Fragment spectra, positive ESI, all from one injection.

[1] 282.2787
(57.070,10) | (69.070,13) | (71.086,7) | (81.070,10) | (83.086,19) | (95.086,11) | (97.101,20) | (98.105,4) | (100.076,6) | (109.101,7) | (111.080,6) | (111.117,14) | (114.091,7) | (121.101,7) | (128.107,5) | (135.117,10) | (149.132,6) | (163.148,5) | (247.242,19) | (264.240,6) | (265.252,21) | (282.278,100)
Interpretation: Tentatively the lipid FA 18:1 amide (C18H35NO, [M+H]+). Retention time: 15.6 min.
Peak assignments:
- 282.278 precursor
- 265.252 C18H33O+ loss of NH3
- 247.242 C18H31+ loss of H2O + NH3
- 149.132 C11H17+
- 135.117 C10H15+
- 128.107 C7H14NO+
- 121.101 C9H13+
- 114.091 C6H12NO+
- 111.117 C8H15+
- 111.080 C7H11O+
- 109.101 C8H13+
- 100.076 C5H10NO+
- 97.101 C7H13+
- 95.086 C7H11+
- 83.086 C6H11+
- 81.070 C6H9+
- 71.086 C5H11+
- 69.070 C5H9+
- 57.070 C4H9+

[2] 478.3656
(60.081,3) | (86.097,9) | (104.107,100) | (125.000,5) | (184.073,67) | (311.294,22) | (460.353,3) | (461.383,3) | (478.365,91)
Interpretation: C25H53NO5P+; most likely C25H52NO5P as [M+H]+. No structure assigned. Retention time: 16.5 min.
Peak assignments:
- 478.365 precursor
- 311.294 C20H39O2+
- 184.073 C5H15NO4P+
- 125.000 C2H6O4P+
- 104.107 C5H14NO+
- 86.097 C5H12N+

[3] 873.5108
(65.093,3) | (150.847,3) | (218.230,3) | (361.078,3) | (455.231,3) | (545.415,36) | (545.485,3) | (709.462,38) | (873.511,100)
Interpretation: Ion formula C50H74NaO11+; adduct and structure open. This ion alone may not settle the call. Retention time: 18.1 min.

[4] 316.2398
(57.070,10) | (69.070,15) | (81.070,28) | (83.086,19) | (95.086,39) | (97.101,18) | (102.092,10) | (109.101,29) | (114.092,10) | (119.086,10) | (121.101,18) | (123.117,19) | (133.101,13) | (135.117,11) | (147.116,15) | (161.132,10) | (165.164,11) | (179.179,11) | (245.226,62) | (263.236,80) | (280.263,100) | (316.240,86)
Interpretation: Mass differences fit HCl to 280.263. Fragments with one fitting formula: 165.164 C12H21+, 161.132 C12H17+, 135.117 C10H15+, 133.101 C10H13+, 123.117 C9H15+, 121.101 C9H13+, 119.086 C9H11+, 114.092 C6H12NO+, 109.101 C8H13+, 102.092 C5H12NO+, 97.101 C7H13+, 95.086 C7H11+, 81.070 C6H9+. Retention time: 16.0 min.

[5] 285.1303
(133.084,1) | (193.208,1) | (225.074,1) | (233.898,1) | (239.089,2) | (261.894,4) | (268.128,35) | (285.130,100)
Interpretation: C18H21OS+; most likely C18H20OS as [M+H]+. No structure assigned. Retention time: 15.4 min.
Peak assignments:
- 285.130 precursor
- 268.128 C18H20S+•
- 239.089 C16H15S+ loss of C2H6O

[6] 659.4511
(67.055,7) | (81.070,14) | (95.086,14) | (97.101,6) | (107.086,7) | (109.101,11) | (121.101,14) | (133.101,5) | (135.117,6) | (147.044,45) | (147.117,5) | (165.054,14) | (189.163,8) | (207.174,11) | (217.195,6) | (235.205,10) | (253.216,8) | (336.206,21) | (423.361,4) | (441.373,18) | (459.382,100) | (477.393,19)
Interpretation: Ion formula probably C39H63O8+. Retention time: 18.4 min.
Peak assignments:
- 477.393 C30H53O4+
- 459.382 C30H51O3+
- 441.373 C30H49O2+
- 423.361 C30H47O+
- 253.216 C16H29O2+
- 235.205 C16H27O+
- 217.195 C16H25+
- 207.174 C14H23O+
- 189.163 C14H21+
- 165.054 C9H9O3+
- 147.117 C11H15+
- 147.044 C9H7O2+
- 135.117 C10H15+
- 133.101 C10H13+
- 121.101 C9H13+
- 109.101 C8H13+
- 107.086 C8H11+
- 97.101 C7H13+
- 95.086 C7H11+
- 81.070 C6H9+
- 67.055 C5H7+

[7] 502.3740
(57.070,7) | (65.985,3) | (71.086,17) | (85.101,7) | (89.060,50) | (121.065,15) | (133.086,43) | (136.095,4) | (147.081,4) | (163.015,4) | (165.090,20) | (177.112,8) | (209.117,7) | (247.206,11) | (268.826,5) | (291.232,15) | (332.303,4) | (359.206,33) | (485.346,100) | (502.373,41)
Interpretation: Tentatively CCCCCCCCCc1ccc(OCCOCCOCCOCCOCCOCCO)cc1 or a related isomer (C27H48O7, [M+NH4]+). Retention time: 17.0 min.
Possible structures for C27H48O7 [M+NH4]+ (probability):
- CCCCCCC(C)(C)c1ccc(OCCOCCOCCOCCOCCOCCO)cc1, p=0.21
- CCCCCCCCCc1ccc(OCCOCCOCCOCCOCCOCCO)cc1, p=0.14
- other, p=0.65
Peak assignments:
- 502.373 precursor
- 485.346 C27H49O7+ loss of NH3
- 359.206 C18H31O7+
- 247.206 C17H27O+
- 209.117 C12H17O3+
- 165.090 C10H13O2+
- 147.081 C10H11O+
- 121.065 C8H9O+
- 85.101 C6H13+
- 71.086 C5H11+
- 57.070 C4H9+

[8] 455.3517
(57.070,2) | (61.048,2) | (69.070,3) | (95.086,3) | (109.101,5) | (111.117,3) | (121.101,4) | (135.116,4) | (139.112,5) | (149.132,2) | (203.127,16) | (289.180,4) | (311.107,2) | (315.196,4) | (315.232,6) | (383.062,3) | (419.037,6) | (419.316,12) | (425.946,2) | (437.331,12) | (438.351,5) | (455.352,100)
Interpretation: C30H47O3+; most likely C30H46O3 as [M+H]+. No structure assigned. Retention time: 18.4 min.

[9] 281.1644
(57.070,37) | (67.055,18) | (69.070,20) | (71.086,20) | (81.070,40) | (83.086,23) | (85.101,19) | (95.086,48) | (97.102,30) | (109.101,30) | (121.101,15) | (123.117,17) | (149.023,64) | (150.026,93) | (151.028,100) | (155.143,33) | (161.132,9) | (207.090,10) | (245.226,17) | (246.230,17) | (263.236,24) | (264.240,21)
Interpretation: Fragments with one fitting formula: 161.132 C12H17+, 155.143 C10H19O+, 123.117 C9H15+, 121.101 C9H13+, 109.101 C8H13+, 97.102 C7H13+, 95.086 C7H11+, 85.101 C6H13+, 83.086 C6H11+, 81.070 C6H9+. Retention time: 16.3 min.

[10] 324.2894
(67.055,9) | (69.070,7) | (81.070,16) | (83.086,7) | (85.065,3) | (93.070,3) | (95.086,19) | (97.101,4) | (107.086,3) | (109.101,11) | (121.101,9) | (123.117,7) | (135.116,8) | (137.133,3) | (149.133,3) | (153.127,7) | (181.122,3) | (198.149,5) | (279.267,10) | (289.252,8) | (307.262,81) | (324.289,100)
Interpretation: C20H38NO2+; most likely C20H34O2 as [M+NH4]+. No structure assigned. Retention time: 16.8 min.
Peak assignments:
- 324.289 precursor
- 307.262 C20H35O2+ loss of NH3
- 289.252 C20H33O+ loss of H2O + NH3
- 279.267 C19H35O+ loss of CH3NO
- 198.149 C11H20NO2+
- 153.127 C10H17O+
- 149.133 C11H17+
- 135.116 C10H15+
- 123.117 C9H15+
- 121.101 C9H13+
- 109.101 C8H13+
- 97.101 C7H13+
- 95.086 C7H11+
- 85.065 C5H9O+
- 83.086 C6H11+
- 81.070 C6H9+
- 69.070 C5H9+
- 67.055 C5H7+

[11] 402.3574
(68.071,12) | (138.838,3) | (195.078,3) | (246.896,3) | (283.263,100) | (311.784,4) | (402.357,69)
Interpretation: Ion formula probably C23H48NO4+. Retention time: 16.1 min.
Peak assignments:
- 402.357 precursor
- 283.263 C18H35O2+

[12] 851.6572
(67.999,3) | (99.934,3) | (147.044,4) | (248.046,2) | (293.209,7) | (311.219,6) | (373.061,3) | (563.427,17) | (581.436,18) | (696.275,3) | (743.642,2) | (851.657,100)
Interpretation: Ion formula probably C48H92NaO10+. This ion alone may not settle the call. Retention time: 18.5 min.

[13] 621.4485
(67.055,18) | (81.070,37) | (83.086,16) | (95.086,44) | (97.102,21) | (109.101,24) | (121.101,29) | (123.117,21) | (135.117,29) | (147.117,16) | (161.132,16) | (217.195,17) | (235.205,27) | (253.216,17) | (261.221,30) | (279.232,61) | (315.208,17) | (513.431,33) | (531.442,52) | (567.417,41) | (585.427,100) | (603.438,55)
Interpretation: Mass differences fit H2O to 603.438, 2 H2O to 585.427, 3 H2O to 567.417. Fragments with one fitting formula: 161.132 C12H17+, 147.117 C11H15+, 135.117 C10H15+, 123.117 C9H15+, 121.101 C9H13+, 109.101 C8H13+, 97.102 C7H13+, 95.086 C7H11+, 83.086 C6H11+, 81.070 C6H9+. Ranked ion formulas (unconfirmed): C38H62NaO5+, score 0.46. Retention time: 16.7 min.

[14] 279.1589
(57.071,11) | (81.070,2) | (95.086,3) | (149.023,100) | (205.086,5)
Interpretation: Tentatively Dibutyl phthalate, CCCCOC(=O)c1ccccc1C(=O)OCCCC or a related isomer (C16H22O4, [M+H]+). Likely class: Benzene and substituted derivatives. Retention time: 16.9 min.
Possible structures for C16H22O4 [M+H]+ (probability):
- Dibutyl phthalate, CCCCOC(=O)c1ccccc1C(=O)OCCCC, p=0.66
- Diisobutyl phthalate, CC(C)COC(=O)c1ccccc1C(=O)OCC(C)C, p=0.08
- other, p=0.26
Peak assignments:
- 205.086 C12H13O3+ loss of C4H10O
- 149.023 C8H5O3+
- 57.071 C4H9+

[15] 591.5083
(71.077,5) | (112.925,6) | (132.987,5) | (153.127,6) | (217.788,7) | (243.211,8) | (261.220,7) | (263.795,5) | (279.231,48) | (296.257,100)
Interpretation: Ion formula probably C36H67N2O4+. This ion alone may not settle the call. Retention time: 15.4 min.
Peak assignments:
- 296.257 C18H34NO2+
- 279.231 C18H31O2+
- 261.220 C18H29O+
- 243.211 C18H27+
- 153.127 C10H17O+

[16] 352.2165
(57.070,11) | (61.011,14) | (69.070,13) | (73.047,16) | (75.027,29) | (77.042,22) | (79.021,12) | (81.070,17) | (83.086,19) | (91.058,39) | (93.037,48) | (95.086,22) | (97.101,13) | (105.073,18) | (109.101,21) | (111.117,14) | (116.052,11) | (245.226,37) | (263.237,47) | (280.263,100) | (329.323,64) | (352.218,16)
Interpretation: Fragments with one fitting formula: 111.117 C8H15+, 109.101 C8H13+, 97.101 C7H13+, 95.086 C7H11+, 83.086 C6H11+, 81.070 C6H9+, 69.070 C5H9+. Retention time: 18.7 min.

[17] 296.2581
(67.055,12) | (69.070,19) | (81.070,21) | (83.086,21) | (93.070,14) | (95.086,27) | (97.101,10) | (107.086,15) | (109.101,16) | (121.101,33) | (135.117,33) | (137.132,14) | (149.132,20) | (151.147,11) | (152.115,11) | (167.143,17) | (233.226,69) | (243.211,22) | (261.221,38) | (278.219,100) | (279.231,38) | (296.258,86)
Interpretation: Ion formula probably C18H34NO2+. Retention time: 16.1 min.
Peak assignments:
- 296.258 precursor
- 279.231 C18H31O2+ loss of NH3
- 261.221 C18H29O+ loss of H2O + NH3
- 243.211 C18H27+ loss of 2 H2O + NH3
- 233.226 C17H29+ loss of CH5NO2
- 167.143 C11H19O+
- 151.147 C11H19+
- 149.132 C11H17+
- 137.132 C10H17+
- 135.117 C10H15+
- 121.101 C9H13+
- 109.101 C8H13+
- 107.086 C8H11+
- 97.101 C7H13+
- 95.086 C7H11+
- 93.070 C7H9+
- 83.086 C6H11+
- 81.070 C6H9+
- 69.070 C5H9+
- 67.055 C5H7+

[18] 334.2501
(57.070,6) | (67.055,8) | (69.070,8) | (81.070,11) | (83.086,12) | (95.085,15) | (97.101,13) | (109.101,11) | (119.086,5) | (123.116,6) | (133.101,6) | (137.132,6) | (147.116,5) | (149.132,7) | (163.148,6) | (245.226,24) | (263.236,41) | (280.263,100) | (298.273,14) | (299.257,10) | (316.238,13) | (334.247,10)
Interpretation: Mass differences fit HCl to 298.273. Fragments with one fitting formula: 163.148 C12H19+, 147.116 C11H15+, 109.101 C8H13+, 97.101 C7H13+, 95.085 C7H11+, 83.086 C6H11+, 81.070 C6H9+, 69.070 C5H9+, 67.055 C5H7+. Retention time: 15.4 min.

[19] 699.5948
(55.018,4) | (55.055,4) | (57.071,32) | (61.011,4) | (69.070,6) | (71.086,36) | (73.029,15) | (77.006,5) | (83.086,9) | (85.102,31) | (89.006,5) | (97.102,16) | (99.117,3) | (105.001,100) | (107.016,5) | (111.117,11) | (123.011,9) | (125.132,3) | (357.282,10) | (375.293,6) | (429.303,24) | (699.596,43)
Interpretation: C42H83O5S+; most likely C42H82O5S as [M+H]+. No structure assigned. Retention time: 18.7 min.
Possible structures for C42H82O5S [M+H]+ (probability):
- octadecyl 3-(3-octadecoxy-3-oxopropyl)sulfinylpropanoate, CCCCCCCCCCCCCCCCCCOC(=O)CCS(=O)CCC(=O)OCCCCCCCCCCCCCCCCCC, p=0.30
- CC(C)CCCCCCCCCCCCCCCOC(=O)CC[S+]([O-])CCC(=O)OCCCCCCCCCCCCCCCC(C)C (in silico), p=0.03
- other, p=0.67
Peak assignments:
- 699.596 precursor
- 429.303 C24H45O4S+
- 375.293 C21H43O3S+
- 357.282 C21H41O2S+
- 123.011 C3H7O3S+
- 111.117 C8H15+
- 107.016 C3H7O2S+
- 105.001 C3H5O2S+
- 97.102 C7H13+
- 89.006 C3H5OS+
- 85.102 C6H13+
- 83.086 C6H11+
- 77.006 C2H5OS+
- 73.029 C3H5O2+
- 71.086 C5H11+
- 69.070 C5H9+
- 57.071 C4H9+

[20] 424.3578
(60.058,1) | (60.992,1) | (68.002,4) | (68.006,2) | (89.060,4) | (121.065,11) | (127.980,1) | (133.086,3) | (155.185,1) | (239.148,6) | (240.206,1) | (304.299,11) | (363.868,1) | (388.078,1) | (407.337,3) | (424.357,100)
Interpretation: Fragments with one fitting formula: 133.086 C6H13O3+, 121.065 C8H9O+. Commonly read as 133.086 (polyethylene glycol unit), though other structures fit. Retention time: 16.7 min.

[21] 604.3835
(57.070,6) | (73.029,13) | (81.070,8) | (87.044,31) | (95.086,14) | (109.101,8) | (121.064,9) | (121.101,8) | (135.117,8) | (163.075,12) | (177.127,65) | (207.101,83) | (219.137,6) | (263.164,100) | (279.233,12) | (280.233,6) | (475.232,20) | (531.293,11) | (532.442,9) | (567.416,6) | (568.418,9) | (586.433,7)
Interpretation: [M+NH4]+ of C34H50O8, probably Cc1cc(CCC(=O)OCCOCCOCCOC(=O)CCc2cc(C)c(O)c(C(C)(C)C)c2)cc(C(C)(C)C)c1O. Retention time: 16.8 min.
Possible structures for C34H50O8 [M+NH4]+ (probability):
- Cc1cc(CCC(=O)OCCOCCOCCOC(=O)CCc2cc(C)c(O)c(C(C)(C)C)c2)cc(C(C)(C)C)c1O, p=0.76
- Cc1cc(O)c(C(C)(C)C)cc1CCC(=O)OCCOCCOCCOC(=O)CCc1cc(C(C)(C)C)c(O)cc1C, p=0.05
- other, p=0.19
Peak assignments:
- 475.232 C26H35O8+
- 279.233 C18H31O2+
- 263.164 C16H23O3+
- 207.101 C12H15O3+
- 177.127 C12H17O+
- 163.075 C10H11O2+
- 135.117 C10H15+
- 121.101 C9H13+
- 121.064 C8H9O+
- 109.101 C8H13+
- 95.086 C7H11+
- 87.044 C4H7O2+
- 81.070 C6H9+
- 73.029 C3H5O2+
- 57.070 C4H9+

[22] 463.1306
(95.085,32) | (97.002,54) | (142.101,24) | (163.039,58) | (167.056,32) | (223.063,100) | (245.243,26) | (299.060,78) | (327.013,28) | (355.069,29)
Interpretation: Ion formula probably C23H22F3N2O3S+. A better scan would help confirm this. Retention time: 17.9 min.
Peak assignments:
- 355.069 C19H10F3N2O2+
- 299.060 C16H13NO3S+•
- 97.002 C3HN2O2+
- 95.085 C7H11+

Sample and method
Species: Solanum
Mass spectrometer: Q Exactive Plus
Preparation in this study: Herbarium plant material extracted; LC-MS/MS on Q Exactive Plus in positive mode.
Material: herbarium plant specimen
Method: positive mode, Q Exactive Plus
Dataset: RFA Herbarium Solanum samples 2018
Tags: Solanum, Herbarium
